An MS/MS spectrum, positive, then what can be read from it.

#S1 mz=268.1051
(152.058 1000)
(135.032 297)
(110.036 156)
(153.041 95) [C5H5N4O2+]
(153.062 78)
(136.035 53)
(93.046 51)
(109.056 49)
(134.045 42)
(94.072 38)
(201.118 36)
(155.100 36)
(111.043 35)
(219.164 34)
(207.062 34)
(83.064 33)
(137.047 32)
(75.003 31)
-> Ion C10H14N5O4+, likely [M+H]+ of C10H13N5O4; structure open. A better scan would help confirm this. Retention time: 47 s.
Ranked candidates for C10H13N5O4 [M+H]+: 42% 2'-Deoxyguanosine, N=c1nc(O)c2ncn(C3CC(O)C(CO)O3)c2[nH]1; 58% none of these

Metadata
Study organism: Homo sapiens
MS platform: maXis
Preparation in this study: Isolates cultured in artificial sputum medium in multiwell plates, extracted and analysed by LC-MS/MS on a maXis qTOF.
Medium: artificial sputum medium
Material: culture
Study: CF Strains ASM Media
Keywords: Cystic Fibrosis, isolates, pathogen
